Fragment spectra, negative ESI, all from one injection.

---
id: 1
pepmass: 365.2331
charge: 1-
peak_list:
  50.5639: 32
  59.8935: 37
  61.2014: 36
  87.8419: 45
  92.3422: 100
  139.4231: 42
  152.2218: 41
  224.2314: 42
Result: Best ion formula, uncertain: C21H33O5-. This scan alone may not settle the call. Some main peaks are unassigned, so the spectrum may be mixed. RT = 4.6 min CE 60.

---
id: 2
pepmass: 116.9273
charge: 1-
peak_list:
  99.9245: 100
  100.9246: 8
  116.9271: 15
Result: Reads as inorganic or metal-containing ion. This scan alone may not settle the call. Estimated probability 0.78. RT = 4.6 min CE 60.

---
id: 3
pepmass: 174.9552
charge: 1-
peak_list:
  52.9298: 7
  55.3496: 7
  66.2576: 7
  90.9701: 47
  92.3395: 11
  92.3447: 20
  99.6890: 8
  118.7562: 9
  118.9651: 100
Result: Reads as inorganic or metal-containing ion. This scan alone may not settle the call. Estimated probability 0.78. RT = 4.6 min CE 60.

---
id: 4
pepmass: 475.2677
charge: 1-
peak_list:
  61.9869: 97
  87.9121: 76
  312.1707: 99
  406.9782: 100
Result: Best ion formula, uncertain: C25H40NaO7-. This ion alone may not settle the call. Some main peaks are unassigned, so the spectrum may be mixed. RT = 4.6 min CE 60.

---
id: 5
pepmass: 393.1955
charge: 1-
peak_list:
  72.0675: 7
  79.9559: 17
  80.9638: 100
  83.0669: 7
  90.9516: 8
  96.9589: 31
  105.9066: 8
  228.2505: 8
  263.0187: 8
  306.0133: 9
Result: Best ion formula, uncertain: C18H33O7S-. This ion alone may not settle the call. RT = 4.6 min CE 60.

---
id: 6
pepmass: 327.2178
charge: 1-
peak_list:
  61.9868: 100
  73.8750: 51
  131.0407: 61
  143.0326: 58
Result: Best ion formula, uncertain: C18H31O5-. Some main peaks are unassigned, so the spectrum may be mixed. RT = 4.6 min CE 60.

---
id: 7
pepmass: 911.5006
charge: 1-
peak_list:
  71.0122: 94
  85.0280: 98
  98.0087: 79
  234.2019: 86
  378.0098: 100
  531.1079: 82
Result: Best ion formula, uncertain: C47H75O17-. This scan alone may not settle the call. Some main peaks are unassigned, so the spectrum may be mixed. RT = 4.6 min CE 60.

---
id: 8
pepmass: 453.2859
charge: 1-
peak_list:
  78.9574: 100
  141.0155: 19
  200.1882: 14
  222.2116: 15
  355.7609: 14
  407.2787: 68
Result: Composition C25H41O7-; not identified further. Some main peaks are unassigned, so the spectrum may be mixed. RT = 4.7 min CE 60.

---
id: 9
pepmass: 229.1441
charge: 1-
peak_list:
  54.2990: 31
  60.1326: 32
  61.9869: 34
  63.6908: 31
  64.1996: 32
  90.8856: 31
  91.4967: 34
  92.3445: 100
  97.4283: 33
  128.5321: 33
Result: Best ion formula, uncertain: C12H21O4-. This scan alone may not settle the call. Some main peaks are unassigned, so the spectrum may be mixed. RT = 4.7 min CE 60.

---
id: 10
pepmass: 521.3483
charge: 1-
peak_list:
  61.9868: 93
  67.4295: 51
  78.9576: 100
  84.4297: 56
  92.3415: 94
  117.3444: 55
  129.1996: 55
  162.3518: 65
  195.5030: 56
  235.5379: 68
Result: Best ion formula, uncertain: C30H49O7-. This ion alone may not settle the call. Some main peaks are unassigned, so the spectrum may be mixed. RT = 4.7 min CE 60.

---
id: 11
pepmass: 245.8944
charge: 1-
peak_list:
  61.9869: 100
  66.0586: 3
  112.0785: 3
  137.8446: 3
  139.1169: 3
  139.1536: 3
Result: Reads as inorganic or metal-containing ion. Estimated probability 0.65. RT = 4.7 min CE 60.

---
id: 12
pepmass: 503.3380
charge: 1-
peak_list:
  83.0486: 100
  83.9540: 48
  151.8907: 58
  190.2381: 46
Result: Best ion formula, uncertain: C30H47O6-. Some main peaks are unassigned, so the spectrum may be mixed. RT = 4.7 min CE 60.

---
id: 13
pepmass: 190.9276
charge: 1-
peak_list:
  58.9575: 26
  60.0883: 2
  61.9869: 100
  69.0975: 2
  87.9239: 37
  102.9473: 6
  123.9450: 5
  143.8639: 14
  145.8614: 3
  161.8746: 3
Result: Reads as inorganic or metal-containing ion. Estimated probability 0.80. RT = 4.7 min CE 60.

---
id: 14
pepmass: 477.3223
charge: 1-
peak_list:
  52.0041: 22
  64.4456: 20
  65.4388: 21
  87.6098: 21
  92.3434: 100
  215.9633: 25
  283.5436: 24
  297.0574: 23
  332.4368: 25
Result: Best ion formula, uncertain: C28H45O6-. Some main peaks are unassigned, so the spectrum may be mixed. RT = 4.7 min CE 60.

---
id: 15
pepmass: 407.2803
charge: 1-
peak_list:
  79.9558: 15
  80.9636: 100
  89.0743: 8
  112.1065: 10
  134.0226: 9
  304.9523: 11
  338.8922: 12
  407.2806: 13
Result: Best ion formula, uncertain: C24H39O5-. Some main peaks are unassigned, so the spectrum may be mixed. RT = 4.7 min CE 60.

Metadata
Source: Rattus norvegicus
Mass spectrometer: Thermo Q Exactive Orbitrap
Health: CCl4-induced liver fibrosis
Material: feces
Treatment: normal saline (CCl4 model control)
Time: 2 weeks
Sample: sample source: normal saline; concentration: 0.90%
Title: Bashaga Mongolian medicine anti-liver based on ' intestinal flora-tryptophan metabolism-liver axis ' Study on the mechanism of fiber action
